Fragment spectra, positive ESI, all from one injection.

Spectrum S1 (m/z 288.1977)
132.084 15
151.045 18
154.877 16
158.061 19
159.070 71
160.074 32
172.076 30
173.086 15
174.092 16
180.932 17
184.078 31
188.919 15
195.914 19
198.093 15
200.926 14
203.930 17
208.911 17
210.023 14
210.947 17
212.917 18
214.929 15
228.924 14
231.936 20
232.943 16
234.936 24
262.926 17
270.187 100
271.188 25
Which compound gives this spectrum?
Precursor loses H2O to 270.187. Ion formula C18H26NO2+; adduct and structure open. Much of the strong signal is not assigned to this ion. Observed at 4.9 min.

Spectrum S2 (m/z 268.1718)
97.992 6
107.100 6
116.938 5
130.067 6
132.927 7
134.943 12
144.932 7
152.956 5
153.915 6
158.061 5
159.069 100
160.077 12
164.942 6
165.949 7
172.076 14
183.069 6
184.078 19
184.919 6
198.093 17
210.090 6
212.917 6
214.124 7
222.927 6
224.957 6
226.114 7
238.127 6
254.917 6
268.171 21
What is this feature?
Ion C18H22NO+, likely [M+H]+ of C18H21NO; structure open. Class: Quinolines and derivatives. Confidence 0.78. Observed at 5.0 min.

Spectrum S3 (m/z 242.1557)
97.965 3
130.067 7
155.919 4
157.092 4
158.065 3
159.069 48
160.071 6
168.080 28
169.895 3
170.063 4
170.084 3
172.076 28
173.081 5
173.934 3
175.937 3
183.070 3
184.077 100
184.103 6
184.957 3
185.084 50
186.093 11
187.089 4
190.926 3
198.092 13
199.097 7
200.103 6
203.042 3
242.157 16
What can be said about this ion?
Precursor loses C4H8 to 186.093. Tentative formulas, best first: C16H20NO+ (score 0.93, explains 55%). Top candidate: [M+H]+ of C16H19NO. Observed at 5.0 min.

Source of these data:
Organism: Homo sapiens
MS platform: maXis
Preparation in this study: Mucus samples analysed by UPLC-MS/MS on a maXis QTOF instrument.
Material: sinus mucus
Title: CF sinusitis samples
